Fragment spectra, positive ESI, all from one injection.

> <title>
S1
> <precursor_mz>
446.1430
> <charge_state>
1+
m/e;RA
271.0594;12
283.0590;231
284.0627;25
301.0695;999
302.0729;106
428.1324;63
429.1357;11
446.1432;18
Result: Assigned ions: 301.0695 C16H13O6+, 283.0590 C16H11O5+. Tentative composition C22H24NO9+. Eluted at 4.7 min.

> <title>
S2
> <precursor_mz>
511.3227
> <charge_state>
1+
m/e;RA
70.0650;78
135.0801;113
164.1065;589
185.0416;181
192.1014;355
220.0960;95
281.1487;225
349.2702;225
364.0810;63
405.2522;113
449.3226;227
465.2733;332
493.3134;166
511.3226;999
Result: Neutral losses: H2O to 493.3134, C6H10O5 to 349.2702. Small ions: 164.1065 C10H14NO+, 135.0801 C9H11O+, 70.0650 C4H8N+. No confident formula. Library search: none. Eluted at 4.7 min.

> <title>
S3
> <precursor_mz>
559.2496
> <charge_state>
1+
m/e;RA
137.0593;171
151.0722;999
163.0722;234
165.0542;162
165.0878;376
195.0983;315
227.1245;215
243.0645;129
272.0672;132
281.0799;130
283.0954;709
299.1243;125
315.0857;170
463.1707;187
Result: Fragment formulas: 283.0954 C17H15O4+, 195.0983 C9H16NaO3+, 165.0878 C8H14NaO2+, 151.0722 C7H12NaO2+. Tentative composition C28H40NaO10+. Eluted at 4.8 min.

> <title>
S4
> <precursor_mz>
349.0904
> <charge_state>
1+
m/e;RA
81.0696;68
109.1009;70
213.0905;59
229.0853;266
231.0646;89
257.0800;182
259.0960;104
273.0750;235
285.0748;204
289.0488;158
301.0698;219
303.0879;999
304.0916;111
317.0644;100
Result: Neutral losses: CH2O2 + H2O to 285.0748. Main product ions: 301.0698 C16H13O6+, 273.0750 C15H13O5+, 229.0853 C14H13O3+. Ion C17H17O8+, likely [M+H]+ of C17H16O8; structure open. Eluted at 4.8 min.

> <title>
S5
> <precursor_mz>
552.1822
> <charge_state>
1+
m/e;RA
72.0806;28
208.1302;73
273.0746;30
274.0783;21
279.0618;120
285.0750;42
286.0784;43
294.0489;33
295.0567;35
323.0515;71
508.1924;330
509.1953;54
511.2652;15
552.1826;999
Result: Neutral losses: CO2 to 508.1924. Ion C27H31NNaO10+, likely [M+Na]+ of C27H31NO10; structure open. Eluted at 4.8 min.

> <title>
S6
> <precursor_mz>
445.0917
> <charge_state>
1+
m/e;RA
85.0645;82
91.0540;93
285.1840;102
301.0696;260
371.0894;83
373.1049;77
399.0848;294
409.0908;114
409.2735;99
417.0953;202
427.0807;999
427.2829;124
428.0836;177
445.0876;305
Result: Neutral losses: H2O to 427.0807. Formula candidates: C25H17O8+ (score 0.73, explains 70%). Under C25H17O8+: assigned ions: 427.0807 C25H15O7+, 417.0953 C24H17O7+, 399.0848 C24H15O6+, 373.1049 C23H17O5+, 371.0894 C23H15O5+, 91.0540 C7H7+. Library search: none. Eluted at 4.9 min.

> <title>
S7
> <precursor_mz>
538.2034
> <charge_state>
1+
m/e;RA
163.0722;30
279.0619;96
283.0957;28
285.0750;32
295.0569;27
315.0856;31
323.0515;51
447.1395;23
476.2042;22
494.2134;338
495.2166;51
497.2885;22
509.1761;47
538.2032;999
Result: Neutral losses: CO2 to 494.2134. Main product ions: 494.2134 C26H33NNaO7+, 279.0619 C15H12NaO4+. Ion C27H33NNaO9+, likely [M+Na]+ of C27H33NO9; structure open. Eluted at 4.9 min.

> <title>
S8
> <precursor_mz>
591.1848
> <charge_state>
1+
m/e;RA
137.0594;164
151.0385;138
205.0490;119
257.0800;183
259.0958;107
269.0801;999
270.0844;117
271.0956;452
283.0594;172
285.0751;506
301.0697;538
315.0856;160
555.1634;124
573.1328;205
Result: Neutral losses: 2 H2O to 555.1634. Tentative composition C32H31O11+. Eluted at 4.9 min.
Possible structures for C32H30O11 [M+H]+ (probability): Rivulobirin E, CC(C)(O)C(COc1c2occc2cc2ccc(=O)oc12)OC(C)(C)C(O)COc1c2occc2cc2ccc(=O)oc12: 0.21; other: 0.79

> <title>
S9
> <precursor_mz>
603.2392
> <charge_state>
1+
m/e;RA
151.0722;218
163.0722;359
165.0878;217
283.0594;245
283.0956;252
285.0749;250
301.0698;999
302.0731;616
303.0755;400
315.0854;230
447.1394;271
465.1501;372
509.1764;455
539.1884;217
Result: Peaks explained: 301.0698 C16H13O6+, 285.0749 C16H13O5+, 283.0956 C17H15O4+, 163.0722 C8H12NaO2+. Tentative composition C29H40NaO12+. Eluted at 5.0 min.

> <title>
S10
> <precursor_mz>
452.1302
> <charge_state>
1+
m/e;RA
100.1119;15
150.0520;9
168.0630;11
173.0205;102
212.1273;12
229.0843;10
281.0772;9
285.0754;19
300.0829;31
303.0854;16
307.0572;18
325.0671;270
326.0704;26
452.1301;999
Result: Small ions: 100.1119 C6H14N+. Formula candidates: C22H23NNaO8+ (score 0.37, explains 91%); C17H27NO11P+ (score 0.35, explains 93%). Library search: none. Eluted at 5.0 min.

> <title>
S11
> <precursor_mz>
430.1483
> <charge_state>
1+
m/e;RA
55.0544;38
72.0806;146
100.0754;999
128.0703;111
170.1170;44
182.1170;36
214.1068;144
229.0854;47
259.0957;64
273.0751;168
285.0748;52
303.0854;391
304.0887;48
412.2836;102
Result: Peaks explained: 303.0854 C16H15O6+, 100.0754 C5H10NO+. Tentative composition C22H24NO8+. Eluted at 5.0 min.

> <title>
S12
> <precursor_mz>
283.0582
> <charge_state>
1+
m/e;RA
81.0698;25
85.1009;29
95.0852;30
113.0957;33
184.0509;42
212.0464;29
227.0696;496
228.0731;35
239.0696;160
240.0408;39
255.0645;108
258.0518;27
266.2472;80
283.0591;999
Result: Neutral losses: CO to 255.0645, CO2 to 239.0696. Tentative composition C16H11O5+. Possibly formed in the source. Eluted at 5.0 min.

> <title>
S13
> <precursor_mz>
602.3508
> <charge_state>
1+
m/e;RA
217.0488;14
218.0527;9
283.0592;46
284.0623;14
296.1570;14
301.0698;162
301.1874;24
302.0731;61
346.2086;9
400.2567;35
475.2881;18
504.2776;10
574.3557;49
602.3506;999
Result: Neutral losses: CO to 574.3557. Main product ions: 574.3557 C28H49N5NaO6+, 504.2776 C23H39N5NaO6+, 475.2881 C23H40N4NaO5+, 400.2567 C21H35N3NaO3+, 301.1874 C16H26N2NaO2+, 296.1570 C12H23N3NaO4+. Tentatively 3-Valinedestruxin B, CCC(C)C1NC(=O)C2CCCN2C(=O)C(CC(C)C)OC(=O)CCNC(=O)C(C)N(C)C(=O)C(C(C)C)NC1=O or a related isomer (C29H49N5O7, [M+Na]+). Eluted at 5.2 min.
Possible structures for C29H49N5O7 [M+Na]+ (probability): destruxin B2, CC(C)CC1OC(=O)CCNC(=O)C(C)N(C)C(=O)C(C(C)C)N(C)C(=O)C(C(C)C)NC(=O)C2CCCN2C1=O: 0.30; 3-Valinedestruxin B, CCC(C)C1NC(=O)C2CCCN2C(=O)C(CC(C)C)OC(=O)CCNC(=O)C(C)N(C)C(=O)C(C(C)C)NC1=O: 0.12; CCC(C)C1NC(=O)C2CCCN2C(=O)C(C(C)C)OC(=O)CCNC(=O)C(C)N(C)C(=O)C(C(C)C)N(C)C1=O: 0.04; other: 0.54

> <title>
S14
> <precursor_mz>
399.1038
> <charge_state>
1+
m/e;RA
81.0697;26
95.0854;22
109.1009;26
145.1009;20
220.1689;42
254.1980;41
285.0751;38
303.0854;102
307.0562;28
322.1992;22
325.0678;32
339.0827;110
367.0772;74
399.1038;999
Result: Neutral losses: CH4O to 367.0772, C2H4O2 to 339.0827. Fragments: 367.0772 C18H16NaO7+, 339.0827 C17H16NaO6+, 303.0854 C16H15O6+. Tentatively Betaethrin A, COC(=O)c1c(O)cc(C)cc1Oc1c(O)cc(OC)cc1COC(C)=O or a related isomer (C19H20O8, [M+Na]+). Eluted at 5.3 min.
Possible structures for C19H20O8 [M+Na]+ (probability): Betaethrin A, COC(=O)c1c(O)cc(C)cc1Oc1c(O)cc(OC)cc1COC(C)=O: 0.26; other: 0.74

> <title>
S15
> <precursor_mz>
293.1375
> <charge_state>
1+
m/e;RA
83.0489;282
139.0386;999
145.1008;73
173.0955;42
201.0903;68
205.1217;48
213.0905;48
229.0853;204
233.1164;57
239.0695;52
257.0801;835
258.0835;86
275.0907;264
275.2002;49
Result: Main product ions: 233.1164 C14H17O3+, 229.0853 C14H13O3+, 201.0903 C13H13O2+, 145.1008 C11H13+, 139.0386 C7H7O3+, 83.0489 C5H7O+. Ion C16H21O5+, likely [M+H]+ of C16H20O5; structure open. Eluted at 5.3 min.

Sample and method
Species: Alternaria
MS platform: Q Exactive
Preparation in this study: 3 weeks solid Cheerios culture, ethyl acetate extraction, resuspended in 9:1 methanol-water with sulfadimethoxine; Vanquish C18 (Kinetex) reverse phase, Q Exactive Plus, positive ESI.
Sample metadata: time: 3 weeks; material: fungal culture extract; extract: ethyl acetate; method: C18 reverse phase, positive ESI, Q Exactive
Title: Chemical and Genetic Fungal Diversity
